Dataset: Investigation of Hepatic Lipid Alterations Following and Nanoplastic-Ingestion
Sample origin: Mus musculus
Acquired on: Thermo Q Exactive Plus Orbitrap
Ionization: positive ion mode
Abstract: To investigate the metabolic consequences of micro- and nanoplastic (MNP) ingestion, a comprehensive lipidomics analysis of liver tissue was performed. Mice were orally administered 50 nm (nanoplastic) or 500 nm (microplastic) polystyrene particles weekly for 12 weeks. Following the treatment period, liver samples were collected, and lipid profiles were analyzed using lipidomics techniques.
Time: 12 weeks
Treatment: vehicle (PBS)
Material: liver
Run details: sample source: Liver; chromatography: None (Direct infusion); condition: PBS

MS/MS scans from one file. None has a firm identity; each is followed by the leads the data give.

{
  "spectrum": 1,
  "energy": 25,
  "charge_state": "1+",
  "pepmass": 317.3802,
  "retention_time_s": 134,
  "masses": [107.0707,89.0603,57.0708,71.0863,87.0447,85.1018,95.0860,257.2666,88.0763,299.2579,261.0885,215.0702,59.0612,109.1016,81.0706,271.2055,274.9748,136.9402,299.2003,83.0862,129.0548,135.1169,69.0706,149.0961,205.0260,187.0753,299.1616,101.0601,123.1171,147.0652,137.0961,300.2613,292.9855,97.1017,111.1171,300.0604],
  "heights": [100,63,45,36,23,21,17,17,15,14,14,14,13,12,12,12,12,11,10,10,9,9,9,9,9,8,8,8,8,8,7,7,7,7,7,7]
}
By mass alone: 111.1171 C8H15+, 109.1016 C8H13+, 107.0707 C4H11O3+, 101.0601 C5H9O2+, 97.1017 C7H13+, 95.0860 C7H11+, 89.0603 C4H9O2+, 88.0763 C4H10NO+, 87.0447 C4H7O2+, 85.1018 C6H13+, 83.0862 C6H11+, 81.0706 C6H9+, 71.0863 C5H11+, 69.0706 C5H9+, 59.0612 C2H7N2+. Possible markers: 89.0603 (polyethylene glycol unit). Formula: undetermined. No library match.

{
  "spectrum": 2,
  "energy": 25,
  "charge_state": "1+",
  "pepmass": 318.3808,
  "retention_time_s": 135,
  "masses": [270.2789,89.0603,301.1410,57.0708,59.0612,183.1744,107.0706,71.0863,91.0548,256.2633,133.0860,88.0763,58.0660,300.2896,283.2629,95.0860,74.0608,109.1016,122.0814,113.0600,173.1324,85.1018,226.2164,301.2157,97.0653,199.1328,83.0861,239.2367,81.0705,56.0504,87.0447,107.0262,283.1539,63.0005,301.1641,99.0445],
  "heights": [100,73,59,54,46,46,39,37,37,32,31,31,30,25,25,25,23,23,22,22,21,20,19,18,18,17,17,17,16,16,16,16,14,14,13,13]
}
By mass alone: 113.0600 C6H9O2+, 109.1016 C8H13+, 107.0706 C4H11O3+, 99.0445 C5H7O2+, 97.0653 C6H9O+, 95.0860 C7H11+, 91.0548 C7H7+, 89.0603 C4H9O2+, 88.0763 C4H10NO+, 87.0447 C4H7O2+, 85.1018 C6H13+, 83.0861 C6H11+, 81.0705 C6H9+, 74.0608 C3H8NO+, 71.0863 C5H11+, 59.0612 C2H7N2+, 58.0660 C3H8N+. Possible markers: 91.0548 (benzyl or tropylium), 89.0603 (polyethylene glycol unit). Formula: undetermined. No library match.

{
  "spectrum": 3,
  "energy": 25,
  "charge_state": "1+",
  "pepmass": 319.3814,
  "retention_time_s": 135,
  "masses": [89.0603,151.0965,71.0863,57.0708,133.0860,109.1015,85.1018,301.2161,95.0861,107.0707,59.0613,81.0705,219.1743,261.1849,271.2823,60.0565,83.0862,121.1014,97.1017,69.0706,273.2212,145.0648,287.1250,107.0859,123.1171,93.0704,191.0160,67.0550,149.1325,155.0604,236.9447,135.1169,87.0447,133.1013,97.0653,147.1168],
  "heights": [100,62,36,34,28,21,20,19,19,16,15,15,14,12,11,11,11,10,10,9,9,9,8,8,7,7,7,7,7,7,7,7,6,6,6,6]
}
By mass alone: 109.1015 C8H13+, 107.0859 C8H11+, 107.0707 C4H11O3+, 97.1017 C7H13+, 97.0653 C6H9O+, 95.0861 C7H11+, 93.0704 C7H9+, 89.0603 C4H9O2+, 87.0447 C4H7O2+, 85.1018 C6H13+, 83.0862 C6H11+, 81.0705 C6H9+, 71.0863 C5H11+, 69.0706 C5H9+, 67.0550 C5H7+. Possible markers: 89.0603 (polyethylene glycol unit). Formula: undetermined. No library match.

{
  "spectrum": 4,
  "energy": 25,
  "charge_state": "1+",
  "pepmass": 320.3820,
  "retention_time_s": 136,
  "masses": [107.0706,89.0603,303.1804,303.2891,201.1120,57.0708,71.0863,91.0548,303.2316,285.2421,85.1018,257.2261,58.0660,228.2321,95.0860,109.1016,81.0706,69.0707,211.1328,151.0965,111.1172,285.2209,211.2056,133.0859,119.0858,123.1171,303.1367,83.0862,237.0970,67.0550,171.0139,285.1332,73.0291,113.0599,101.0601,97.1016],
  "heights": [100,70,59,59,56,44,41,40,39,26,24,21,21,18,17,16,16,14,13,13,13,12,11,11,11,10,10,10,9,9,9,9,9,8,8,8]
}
By mass alone: 111.1172 C8H15+, 109.1016 C8H13+, 107.0706 C4H11O3+, 101.0601 C5H9O2+, 97.1016 C7H13+, 95.0860 C7H11+, 91.0548 C7H7+, 89.0603 C4H9O2+, 85.1018 C6H13+, 83.0862 C6H11+, 81.0706 C6H9+, 73.0291 C3H5O2+, 71.0863 C5H11+, 69.0707 C5H9+, 67.0550 C5H7+, 58.0660 C3H8N+. Possible markers: 91.0548 (benzyl or tropylium), 89.0603 (polyethylene glycol unit). Formula: undetermined. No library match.

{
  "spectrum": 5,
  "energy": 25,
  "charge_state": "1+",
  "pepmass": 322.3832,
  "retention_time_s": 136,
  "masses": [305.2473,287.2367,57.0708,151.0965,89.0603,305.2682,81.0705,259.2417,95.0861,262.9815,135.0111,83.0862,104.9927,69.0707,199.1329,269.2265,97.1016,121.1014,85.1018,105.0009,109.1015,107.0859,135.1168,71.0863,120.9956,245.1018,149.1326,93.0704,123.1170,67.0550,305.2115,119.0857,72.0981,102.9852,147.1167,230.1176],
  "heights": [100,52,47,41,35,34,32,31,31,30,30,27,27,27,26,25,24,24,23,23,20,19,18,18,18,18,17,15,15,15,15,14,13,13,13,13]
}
By mass alone: 109.1015 C8H13+, 107.0859 C8H11+, 97.1016 C7H13+, 95.0861 C7H11+, 93.0704 C7H9+, 89.0603 C4H9O2+, 85.1018 C6H13+, 83.0862 C6H11+, 81.0705 C6H9+, 71.0863 C5H11+, 69.0707 C5H9+, 67.0550 C5H7+. Possible markers: 89.0603 (polyethylene glycol unit). Formula: undetermined. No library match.

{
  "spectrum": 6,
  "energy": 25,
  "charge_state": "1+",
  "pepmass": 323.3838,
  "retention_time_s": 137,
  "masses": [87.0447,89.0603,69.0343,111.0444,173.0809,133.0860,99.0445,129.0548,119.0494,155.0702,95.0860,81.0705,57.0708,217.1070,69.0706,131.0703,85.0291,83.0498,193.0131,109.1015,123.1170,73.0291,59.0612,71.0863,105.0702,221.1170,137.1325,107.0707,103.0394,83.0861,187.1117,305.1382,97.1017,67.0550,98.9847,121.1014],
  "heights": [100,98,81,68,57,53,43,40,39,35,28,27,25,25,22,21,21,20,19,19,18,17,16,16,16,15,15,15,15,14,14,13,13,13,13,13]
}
By mass alone: 111.0444 C6H7O2+, 109.1015 C8H13+, 107.0707 C4H11O3+, 105.0702 C8H9+, 103.0394 C4H7O3+, 99.0445 C5H7O2+, 97.1017 C7H13+, 95.0860 C7H11+, 89.0603 C4H9O2+, 87.0447 C4H7O2+, 85.0291 C4H5O2+, 83.0861 C6H11+, 83.0498 C5H7O+, 81.0705 C6H9+, 73.0291 C3H5O2+, 71.0863 C5H11+, 69.0706 C5H9+, 69.0343 C4H5O+, 67.0550 C5H7+, 59.0612 C2H7N2+. Possible markers: 89.0603 (polyethylene glycol unit). Formula: undetermined. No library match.

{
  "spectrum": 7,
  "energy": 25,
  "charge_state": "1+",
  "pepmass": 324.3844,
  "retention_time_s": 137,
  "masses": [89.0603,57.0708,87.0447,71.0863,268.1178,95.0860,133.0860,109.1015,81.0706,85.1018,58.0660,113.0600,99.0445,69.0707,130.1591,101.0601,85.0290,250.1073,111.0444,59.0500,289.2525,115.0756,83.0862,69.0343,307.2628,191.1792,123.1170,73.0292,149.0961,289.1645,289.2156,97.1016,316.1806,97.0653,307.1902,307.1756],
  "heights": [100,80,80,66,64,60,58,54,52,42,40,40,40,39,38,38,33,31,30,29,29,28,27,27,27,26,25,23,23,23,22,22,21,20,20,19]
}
By mass alone: 111.0444 C6H7O2+, 109.1015 C8H13+, 101.0601 C5H9O2+, 99.0445 C5H7O2+, 97.1016 C7H13+, 97.0653 C6H9O+, 95.0860 C7H11+, 89.0603 C4H9O2+, 87.0447 C4H7O2+, 85.1018 C6H13+, 85.0290 C4H5O2+, 83.0862 C6H11+, 81.0706 C6H9+, 73.0292 C3H5O2+, 71.0863 C5H11+, 69.0707 C5H9+, 69.0343 C4H5O+, 59.0500 C3H7O+, 58.0660 C3H8N+. Possible markers: 89.0603 (polyethylene glycol unit). Formula: undetermined. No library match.

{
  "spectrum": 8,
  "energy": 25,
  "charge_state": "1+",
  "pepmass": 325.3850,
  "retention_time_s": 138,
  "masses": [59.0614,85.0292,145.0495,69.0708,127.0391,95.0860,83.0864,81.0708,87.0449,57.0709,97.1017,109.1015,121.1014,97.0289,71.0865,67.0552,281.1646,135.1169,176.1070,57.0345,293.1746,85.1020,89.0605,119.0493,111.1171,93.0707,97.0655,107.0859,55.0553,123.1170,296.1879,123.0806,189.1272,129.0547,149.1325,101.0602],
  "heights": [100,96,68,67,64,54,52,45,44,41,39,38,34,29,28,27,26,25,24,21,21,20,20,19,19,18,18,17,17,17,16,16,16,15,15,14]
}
By mass alone: 111.1171 C8H15+, 109.1015 C8H13+, 107.0859 C8H11+, 101.0602 C5H9O2+, 97.1017 C7H13+, 97.0655 C6H9O+, 97.0289 C5H5O2+, 95.0860 C7H11+, 93.0707 C7H9+, 89.0605 C4H9O2+, 87.0449 C4H7O2+, 85.1020 C6H13+, 85.0292 C4H5O2+, 83.0864 C6H11+, 81.0708 C6H9+, 71.0865 C5H11+. Possible markers: 89.0605 (polyethylene glycol unit). Formula: undetermined. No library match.

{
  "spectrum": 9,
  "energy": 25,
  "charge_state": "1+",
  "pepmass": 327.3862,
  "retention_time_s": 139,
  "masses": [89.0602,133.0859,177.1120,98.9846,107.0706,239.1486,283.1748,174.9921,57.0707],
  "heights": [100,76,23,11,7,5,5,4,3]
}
By mass alone: 107.0706 C4H11O3+, 89.0602 C4H9O2+. Possible markers: 89.0602 (polyethylene glycol unit). Formula: undetermined. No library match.

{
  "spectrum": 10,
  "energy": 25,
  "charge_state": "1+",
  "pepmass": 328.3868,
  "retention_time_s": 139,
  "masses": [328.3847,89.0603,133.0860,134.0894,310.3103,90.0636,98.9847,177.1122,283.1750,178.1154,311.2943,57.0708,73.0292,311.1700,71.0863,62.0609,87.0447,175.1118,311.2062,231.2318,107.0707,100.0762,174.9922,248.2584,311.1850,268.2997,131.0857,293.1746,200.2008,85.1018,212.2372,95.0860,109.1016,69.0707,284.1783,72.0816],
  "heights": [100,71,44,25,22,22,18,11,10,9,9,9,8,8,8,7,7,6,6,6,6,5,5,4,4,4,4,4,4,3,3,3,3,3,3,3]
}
By mass alone: 107.0707 C4H11O3+, 100.0762 C5H10NO+, 89.0603 C4H9O2+, 87.0447 C4H7O2+, 73.0292 C3H5O2+, 71.0863 C5H11+, 62.0609 C2H8NO+. Possible markers: 89.0603 (polyethylene glycol unit). Formula: undetermined. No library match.

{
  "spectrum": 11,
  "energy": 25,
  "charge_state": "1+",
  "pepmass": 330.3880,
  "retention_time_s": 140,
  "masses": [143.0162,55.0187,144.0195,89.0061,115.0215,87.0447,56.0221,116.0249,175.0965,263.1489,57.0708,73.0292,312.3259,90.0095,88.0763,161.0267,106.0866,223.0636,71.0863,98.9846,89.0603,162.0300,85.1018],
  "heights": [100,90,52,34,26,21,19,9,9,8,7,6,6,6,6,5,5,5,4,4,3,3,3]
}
By mass alone: 88.0763 C4H10NO+, 87.0447 C4H7O2+, 73.0292 C3H5O2+. Formula: undetermined. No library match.

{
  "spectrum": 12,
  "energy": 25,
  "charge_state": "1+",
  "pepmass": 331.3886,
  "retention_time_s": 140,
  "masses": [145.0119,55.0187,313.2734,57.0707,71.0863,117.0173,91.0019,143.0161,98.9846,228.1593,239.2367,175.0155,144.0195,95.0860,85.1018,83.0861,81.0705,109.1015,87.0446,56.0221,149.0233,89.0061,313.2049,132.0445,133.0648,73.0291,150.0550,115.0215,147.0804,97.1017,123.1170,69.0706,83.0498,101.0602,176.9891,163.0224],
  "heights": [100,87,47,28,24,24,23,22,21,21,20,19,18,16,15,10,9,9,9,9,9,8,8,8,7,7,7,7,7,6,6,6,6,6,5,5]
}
By mass alone: 109.1015 C8H13+, 101.0602 C5H9O2+, 97.1017 C7H13+, 95.0860 C7H11+, 87.0446 C4H7O2+, 85.1018 C6H13+, 83.0861 C6H11+, 83.0498 C5H7O+, 81.0705 C6H9+, 73.0291 C3H5O2+, 71.0863 C5H11+, 69.0706 C5H9+, 57.0707 C4H9+. Formula: undetermined. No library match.

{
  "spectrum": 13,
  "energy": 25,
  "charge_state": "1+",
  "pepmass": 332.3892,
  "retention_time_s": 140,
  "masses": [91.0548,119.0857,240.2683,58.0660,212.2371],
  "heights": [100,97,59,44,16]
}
By mass alone: 91.0548 C7H7+, 58.0660 C3H8N+. Possible markers: 91.0548 (benzyl or tropylium). Formula: undetermined. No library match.

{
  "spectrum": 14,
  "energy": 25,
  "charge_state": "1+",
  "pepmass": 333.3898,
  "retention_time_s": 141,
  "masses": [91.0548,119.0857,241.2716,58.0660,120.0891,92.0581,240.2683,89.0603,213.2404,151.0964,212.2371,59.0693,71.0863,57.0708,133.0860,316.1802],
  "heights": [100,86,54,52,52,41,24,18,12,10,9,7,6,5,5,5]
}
By mass alone: 91.0548 C7H7+, 89.0603 C4H9O2+, 71.0863 C5H11+, 58.0660 C3H8N+. Possible markers: 91.0548 (benzyl or tropylium), 89.0603 (polyethylene glycol unit). Formula: undetermined. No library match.

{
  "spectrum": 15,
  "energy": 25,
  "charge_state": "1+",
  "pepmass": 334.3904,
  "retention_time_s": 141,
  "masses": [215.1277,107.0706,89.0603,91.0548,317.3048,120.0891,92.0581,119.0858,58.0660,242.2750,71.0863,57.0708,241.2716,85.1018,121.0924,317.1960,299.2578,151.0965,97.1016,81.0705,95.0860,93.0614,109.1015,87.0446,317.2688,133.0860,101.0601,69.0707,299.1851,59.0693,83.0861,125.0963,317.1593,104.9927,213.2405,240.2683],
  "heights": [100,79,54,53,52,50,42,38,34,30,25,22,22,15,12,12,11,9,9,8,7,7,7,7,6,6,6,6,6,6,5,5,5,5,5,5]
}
By mass alone: 109.1015 C8H13+, 107.0706 C4H11O3+, 101.0601 C5H9O2+, 97.1016 C7H13+, 95.0860 C7H11+, 91.0548 C7H7+, 89.0603 C4H9O2+, 87.0446 C4H7O2+, 85.1018 C6H13+, 83.0861 C6H11+, 81.0705 C6H9+, 71.0863 C5H11+, 69.0707 C5H9+, 58.0660 C3H8N+. Possible markers: 91.0548 (benzyl or tropylium), 89.0603 (polyethylene glycol unit). Formula: undetermined. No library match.

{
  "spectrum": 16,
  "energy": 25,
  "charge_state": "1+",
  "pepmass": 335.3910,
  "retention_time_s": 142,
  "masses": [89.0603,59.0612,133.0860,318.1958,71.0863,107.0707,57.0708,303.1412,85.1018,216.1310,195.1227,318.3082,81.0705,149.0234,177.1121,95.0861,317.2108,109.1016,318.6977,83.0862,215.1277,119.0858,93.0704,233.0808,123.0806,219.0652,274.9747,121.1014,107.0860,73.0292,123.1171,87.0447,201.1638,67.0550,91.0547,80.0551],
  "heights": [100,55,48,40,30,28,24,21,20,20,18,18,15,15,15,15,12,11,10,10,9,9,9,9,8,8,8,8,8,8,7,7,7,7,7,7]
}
By mass alone: 109.1016 C8H13+, 107.0860 C8H11+, 107.0707 C4H11O3+, 95.0861 C7H11+, 93.0704 C7H9+, 91.0547 C7H7+, 89.0603 C4H9O2+, 87.0447 C4H7O2+, 85.1018 C6H13+, 83.0862 C6H11+, 81.0705 C6H9+, 73.0292 C3H5O2+, 71.0863 C5H11+, 67.0550 C5H7+, 59.0612 C2H7N2+. Possible markers: 89.0603 (polyethylene glycol unit). Formula: undetermined. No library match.
